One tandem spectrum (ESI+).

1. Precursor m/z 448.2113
* 57.071;2.8
* 70.066;2.9
* 76.022;28.1 C2H6NS+
* 80.948;5.2
* 81.071;4.1 C6H9+
* 84.045;5.0 C4H6NO+
* 85.102;4.2 C6H13+
* 86.097;3.3
* 96.893;2.7
* 96.922;2.9
* 113.096;14.3 C7H13O+
* 123.117;5.0 C9H15+
* 129.066;4.0 C5H9N2O2+
* 130.050;9.0 C5H8NO3+
* 141.127;28.8 C9H17O+
* 144.011;3.9
* 149.023;18.4 C8H5O3+
* 150.027;9.6
* 162.022;39.4 C5H8NO3S+
* 173.099;100.0 C9H17OS+
* 179.048;68.6 C5H11N2O3S+
* 198.131;13.3 C11H20NS+
* 199.115;3.7
* 216.142;32.3 C11H22NOS+
* 233.059;9.7
* 301.158;79.3
* 362.026;3.0
* 373.179;14.4 C17H29N2O5S+ (C2H5NO2 lost)
What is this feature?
Tentative composition C19H34N3O7S+. Class: Carboxylic acids and derivatives. RT 8.3 min.
Possible structures for C19H33N3O7S [M+H]+ (probability): 0.05 CCCCCCCCC(=O)SCC(NC(=O)CCC(N)C(=O)O)C(=O)NCC(=O)O; 0.05 CCCCCCC(CC=O)SCC(NC(=O)CCC(N)C(=O)O)C(=O)NCC(=O)O; 0.90 none of these

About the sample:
Study organism: Bathymodiolus antarcticus|1684310
Instrument: Q Exactive
Preparation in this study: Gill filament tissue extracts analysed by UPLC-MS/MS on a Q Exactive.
This injection: material: gill filament
Data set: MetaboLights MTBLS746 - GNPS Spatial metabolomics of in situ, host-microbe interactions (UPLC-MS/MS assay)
